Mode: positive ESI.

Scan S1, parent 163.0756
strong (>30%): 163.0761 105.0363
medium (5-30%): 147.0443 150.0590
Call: Composition C10H11O2+; not identified further. This scan alone may not settle the call. tR 2.7 min.

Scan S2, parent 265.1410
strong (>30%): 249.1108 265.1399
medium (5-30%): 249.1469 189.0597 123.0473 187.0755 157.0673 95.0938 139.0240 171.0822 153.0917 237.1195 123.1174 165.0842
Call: Candidate ion formulas, none certain: C15H21O4+ (47% of fragment height). Under C15H21O4+: assigned ions: 249.1108 C14H17O4+, 187.0755 C12H11O2+, 171.0822 C12H11O+, 153.0917 C9H13O2+, 123.1174 C9H15+. tR 2.9 min.

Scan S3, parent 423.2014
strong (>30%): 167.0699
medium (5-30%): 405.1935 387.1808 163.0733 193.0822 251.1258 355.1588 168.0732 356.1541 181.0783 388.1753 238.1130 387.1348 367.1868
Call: Best ion formula, uncertain: C22H31O8+. This ion alone may not settle the call. (p = 0.84). tR 3.0 min.
Peak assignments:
  405.1935 C22H29O7+ (H2O lost)
  387.1808 C22H27O6+ (2 H2O lost)
  251.1258 C14H19O4+
  167.0699 C9H11O3+

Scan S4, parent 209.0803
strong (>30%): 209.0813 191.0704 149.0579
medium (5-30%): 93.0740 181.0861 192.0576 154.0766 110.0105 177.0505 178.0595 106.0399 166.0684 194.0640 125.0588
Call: Ion C11H13O4+, likely [M+H]+ of C11H12O4; structure open. tR 3.1 min.

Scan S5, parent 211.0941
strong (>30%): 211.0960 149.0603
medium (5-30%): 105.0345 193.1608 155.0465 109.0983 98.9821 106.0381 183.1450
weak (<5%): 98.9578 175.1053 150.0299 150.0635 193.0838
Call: Likely 2-(2-Hydroxyethoxy)ethyl benzoate, O=C(OCCOCCO)c1ccccc1 (C11H14O4, [M+H]+). Class: Benzene and substituted derivatives. This scan alone may not settle the call. (p = 0.71). tR 3.1 min.
Structure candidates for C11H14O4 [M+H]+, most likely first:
  2-(2-Hydroxyethoxy)ethyl benzoate, O=C(OCCOCCO)c1ccccc1 (0.71)
  none of these (0.29)
Peak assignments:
  211.0960 precursor
  149.0603 C9H9O2+ (*CCOC(=O)c1ccccc1)
  105.0345 C7H5O+ benzoyl

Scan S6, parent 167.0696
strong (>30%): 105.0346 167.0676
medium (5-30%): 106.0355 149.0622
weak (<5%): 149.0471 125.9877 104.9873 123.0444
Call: Tentatively 2-Hydroxyethyl benzoate, O=C(OCCO)c1ccccc1 (C9H10O3, [M+H]+). (p = 0.68). tR 3.0 min.
Structure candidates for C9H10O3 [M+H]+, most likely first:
  2-Hydroxyethyl benzoate, O=C(OCCO)c1ccccc1 (0.68)
  2-phenyl-1,3-dioxolan-2-ol, OC1(c2ccccc2)OCCO1 (0.03)
  none of these (0.29)
Peak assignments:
  105.0346 C7H5O+ (C2H6O2 lost)

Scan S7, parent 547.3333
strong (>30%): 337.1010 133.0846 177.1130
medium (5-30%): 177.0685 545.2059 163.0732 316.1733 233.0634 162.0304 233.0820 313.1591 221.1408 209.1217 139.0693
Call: Tentatively dodecaethylene glycol, OCCOCCOCCOCCOCCOCCOCCOCCOCCOCCOCCOCCO (C24H50O13, [M+H]+). Class: Organooxygen compounds. This scan alone may not settle the call. (p = 0.55). tR 2.9 min.
Structure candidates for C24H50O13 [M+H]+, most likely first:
  dodecaethylene glycol, OCCOCCOCCOCCOCCOCCOCCOCCOCCOCCOCCOCCO (0.55)
  none of these (0.45)
Peak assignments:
  337.1010 C9H21O13+
  233.0820 C13H13O4+
  233.0634 C9H13O7+
  221.1408 C10H21O5+
  177.1130 C8H17O4+
  177.0685 C14H9+
  133.0846 C6H13O3+

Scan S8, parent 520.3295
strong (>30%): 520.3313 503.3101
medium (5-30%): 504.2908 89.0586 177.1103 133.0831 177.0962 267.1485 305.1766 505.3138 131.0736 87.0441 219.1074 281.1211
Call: Tentatively undecaethylene glycol, OCCOCCOCCOCCOCCOCCOCCOCCOCCOCCOCCO or a related isomer (C22H46O12, [M+NH4]+). (p = 0.52). tR 2.8 min.
Structure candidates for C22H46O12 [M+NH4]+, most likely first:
  undecaethylene glycol, OCCOCCOCCOCCOCCOCCOCCOCCOCCOCCOCCO (0.43)
  none of these (0.57)
Peak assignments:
  520.3313 precursor
  503.3101 C22H47O12+ (NH3 lost)
  281.1211 C11H21O8+
  177.1103 C8H17O4+
  89.0586 C4H9O2+
  87.0441 C4H7O2+

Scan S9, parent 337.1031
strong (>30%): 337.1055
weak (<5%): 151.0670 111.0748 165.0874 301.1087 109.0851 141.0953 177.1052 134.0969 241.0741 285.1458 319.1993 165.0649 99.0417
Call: Composition C18H18NaO5+; not identified further. This ion alone may not settle the call. tR 2.8 min.

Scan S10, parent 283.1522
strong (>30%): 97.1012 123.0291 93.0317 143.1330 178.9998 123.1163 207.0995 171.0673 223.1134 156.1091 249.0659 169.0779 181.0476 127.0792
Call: Best ion formula, uncertain: C15H23O5+. This scan alone may not settle the call. tR 2.9 min.

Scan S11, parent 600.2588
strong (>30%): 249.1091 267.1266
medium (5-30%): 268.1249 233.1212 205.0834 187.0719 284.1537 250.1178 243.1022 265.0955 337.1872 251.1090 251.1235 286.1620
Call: Best ion formula, uncertain: C28H42NO13+. Some main peaks are unassigned, so the spectrum may be mixed. tR 2.7 min.

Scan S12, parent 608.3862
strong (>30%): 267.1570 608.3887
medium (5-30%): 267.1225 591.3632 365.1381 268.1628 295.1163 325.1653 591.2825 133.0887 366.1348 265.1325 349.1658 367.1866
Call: Likely HO-PEG13-OH, OCCOCCOCCOCCOCCOCCOCCOCCOCCOCCOCCOCCOCCO (C26H54O14, [M+NH4]+). Class: Organooxygen compounds. This scan alone may not settle the call. (p = 0.76). tR 3.0 min.
Structure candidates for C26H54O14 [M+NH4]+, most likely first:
  HO-PEG13-OH, OCCOCCOCCOCCOCCOCCOCCOCCOCCOCCOCCOCCOCCO (0.76)
  none of these (0.24)
Peak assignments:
  608.3887 precursor
  591.3632 C26H55O14+ (NH3 lost)
  325.1653 C17H25O6+
  295.1163 C15H19O6+
  267.1570 C15H23O4+
  267.1225 C14H19O5+

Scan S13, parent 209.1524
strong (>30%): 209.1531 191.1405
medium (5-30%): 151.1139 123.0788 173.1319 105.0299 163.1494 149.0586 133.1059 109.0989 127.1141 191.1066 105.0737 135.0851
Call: Best ion formula, uncertain: C13H21O2+. tR 3.0 min.

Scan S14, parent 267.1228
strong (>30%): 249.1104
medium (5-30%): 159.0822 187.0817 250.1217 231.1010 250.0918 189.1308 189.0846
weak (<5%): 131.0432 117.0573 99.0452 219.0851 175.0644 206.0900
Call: Best ion formula, uncertain: C14H19O5+. (p = 0.54). tR 2.8 min.
Peak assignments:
  249.1104 C14H17O4+ (H2O lost)
  231.1010 C14H15O3+ (2 H2O lost)
  159.0822 C11H11O+
  99.0452 C5H7O2+

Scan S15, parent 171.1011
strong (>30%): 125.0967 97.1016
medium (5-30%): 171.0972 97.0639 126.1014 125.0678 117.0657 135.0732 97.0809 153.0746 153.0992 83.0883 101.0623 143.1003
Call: Composition C9H15O3+; not identified further. This scan alone may not settle the call. (p = 0.96). tR 3.1 min.
Structure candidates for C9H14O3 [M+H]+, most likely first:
  3-butyl-3-methyloxolane-2,5-dione, CCCCC1(C)CC(=O)OC1=O (0.05)
  3,3,4,4-tetramethyloxane-2,6-dione, CC1(C)CC(=O)OC(=O)C1(C)C (0.04)
  3-methyl-3-propyloxane-2,6-dione, CCCC1(C)CCC(=O)OC1=O (0.03)
  none of these (0.88)
Peak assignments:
  125.0967 C8H13O+ (CH2O2 lost)
  97.1016 C7H13+ (C2H2O3 lost)
  97.0639 C6H9O+ (C3H6O2 lost)

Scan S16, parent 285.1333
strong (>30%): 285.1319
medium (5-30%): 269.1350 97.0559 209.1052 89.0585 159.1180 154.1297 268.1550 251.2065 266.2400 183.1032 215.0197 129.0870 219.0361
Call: Best ion formula, uncertain: C12H22NaO6+. This ion alone may not settle the call. Some main peaks are unassigned, so the spectrum may be mixed. tR 3.0 min.

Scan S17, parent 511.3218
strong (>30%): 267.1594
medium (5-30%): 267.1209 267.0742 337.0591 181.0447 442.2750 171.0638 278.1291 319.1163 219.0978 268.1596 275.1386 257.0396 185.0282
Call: Composition C26H48NaO8+; not identified further. This scan alone may not settle the call. (p = 0.95). tR 3.0 min.
Peak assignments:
  219.0978 C11H16NaO3+
  185.0282 C4H9O8+

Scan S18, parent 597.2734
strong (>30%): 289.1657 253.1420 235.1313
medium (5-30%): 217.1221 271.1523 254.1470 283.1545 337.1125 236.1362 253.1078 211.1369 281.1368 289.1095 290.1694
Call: Ion C26H45O15+, likely [M+H]+ of C26H44O15; structure open. (p = 0.89). tR 2.8 min.
Peak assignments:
  337.1125 C13H21O10+
  289.1657 C14H25O6+
  289.1095 C16H17O5+
  283.1545 C15H23O5+
  281.1368 C15H21O5+
  271.1523 C14H23O5+
  253.1420 C14H21O4+
  253.1078 C13H17O5+
  235.1313 C14H19O3+
  217.1221 C14H17O2+

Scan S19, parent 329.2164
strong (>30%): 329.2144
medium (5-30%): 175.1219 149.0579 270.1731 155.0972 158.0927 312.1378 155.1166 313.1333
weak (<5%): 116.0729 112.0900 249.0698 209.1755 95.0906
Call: Not annotated. tR 2.8 min.

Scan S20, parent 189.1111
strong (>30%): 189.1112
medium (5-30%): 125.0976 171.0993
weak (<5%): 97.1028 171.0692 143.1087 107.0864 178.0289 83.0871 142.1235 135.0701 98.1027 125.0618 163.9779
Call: Tentatively Azelaic acid, O=C(O)CCCCCCCC(=O)O (C9H16O4, [M+H]+). tR 3.1 min.

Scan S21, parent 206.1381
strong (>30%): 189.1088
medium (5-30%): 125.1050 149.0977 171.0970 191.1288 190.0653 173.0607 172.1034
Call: Best ion formula, uncertain: C9H20NO4+. This scan alone may not settle the call. tR 3.1 min.

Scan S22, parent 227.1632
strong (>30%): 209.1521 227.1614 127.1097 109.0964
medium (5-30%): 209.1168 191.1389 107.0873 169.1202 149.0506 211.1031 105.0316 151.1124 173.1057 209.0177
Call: Mass differences fit H2O to 209.1521. tR 2.9 min.

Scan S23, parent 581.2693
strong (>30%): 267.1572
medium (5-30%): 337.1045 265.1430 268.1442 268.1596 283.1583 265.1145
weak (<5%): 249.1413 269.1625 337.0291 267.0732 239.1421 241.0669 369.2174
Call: Best ion formula, uncertain: C31H42NaO9+. This scan alone may not settle the call. (p = 0.71). tR 2.9 min.
Peak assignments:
  337.0291 C16H10NaO7+
  269.1625 C11H25O7+

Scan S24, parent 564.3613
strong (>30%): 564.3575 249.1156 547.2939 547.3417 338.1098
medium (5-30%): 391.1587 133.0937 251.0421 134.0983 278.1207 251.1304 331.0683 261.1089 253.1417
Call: Best ion formula, uncertain: C24H54NO13+. This scan alone may not settle the call. tR 2.9 min.

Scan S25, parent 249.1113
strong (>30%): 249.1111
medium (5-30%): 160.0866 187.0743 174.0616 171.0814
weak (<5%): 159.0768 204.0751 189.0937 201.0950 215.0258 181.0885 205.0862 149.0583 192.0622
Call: Best ion formula, uncertain: C14H17O4+. This scan alone may not settle the call. tR 2.9 min.

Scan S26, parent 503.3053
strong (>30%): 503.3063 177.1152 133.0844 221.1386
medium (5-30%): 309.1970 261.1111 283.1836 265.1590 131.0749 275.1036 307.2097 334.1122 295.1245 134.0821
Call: Composition C22H47O12+; not identified further. tR 2.8 min.

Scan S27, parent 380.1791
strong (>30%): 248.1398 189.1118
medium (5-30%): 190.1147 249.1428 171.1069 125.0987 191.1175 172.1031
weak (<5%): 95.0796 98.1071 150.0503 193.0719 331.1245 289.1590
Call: Tentatively CCCCCC(=O)Cc1cnc2ccn(C3OC(CO)C(O)C3O)c(=O)n12 (C18H25N3O6, [M+H]+). (p = 0.57). tR 3.1 min.
Structure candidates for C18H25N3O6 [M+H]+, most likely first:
  CCCCCC(=O)Cc1cnc2ccn(C3OC(CO)C(O)C3O)c(=O)n12 (0.57)
  none of these (0.43)
Peak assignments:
  248.1398 C13H18N3O2+
  189.1118 C9H17O4+

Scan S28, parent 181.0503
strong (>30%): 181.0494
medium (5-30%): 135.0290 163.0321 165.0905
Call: Best ion formula, uncertain: C9H9O4+. This scan alone may not settle the call. tR 2.9 min.

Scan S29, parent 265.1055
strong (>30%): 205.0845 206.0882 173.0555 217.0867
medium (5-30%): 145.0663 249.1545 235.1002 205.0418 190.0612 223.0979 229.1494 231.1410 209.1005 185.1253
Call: Composition C14H17O5+; not identified further. This scan alone may not settle the call. (p = 0.98). tR 3.1 min.
Peak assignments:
  223.0979 C12H15O4+ (C2H2O lost)
  217.0867 C13H13O3+ (CH4O2 lost)
  205.0845 C12H13O3+ (C2H4O2 lost)
  145.0663 C10H9O+

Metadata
Species: Homo sapiens
Instrument: maXis
Preparation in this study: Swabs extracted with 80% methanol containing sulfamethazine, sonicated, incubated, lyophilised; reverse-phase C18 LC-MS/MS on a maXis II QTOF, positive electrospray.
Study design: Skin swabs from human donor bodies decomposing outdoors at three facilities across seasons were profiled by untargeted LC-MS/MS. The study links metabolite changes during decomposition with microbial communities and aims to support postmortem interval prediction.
Treatment: decomposition of donor body outdoors
Material: skin swab
Extract: 80% methanol
Method: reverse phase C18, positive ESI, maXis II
Clinical group: deceased
Dataset: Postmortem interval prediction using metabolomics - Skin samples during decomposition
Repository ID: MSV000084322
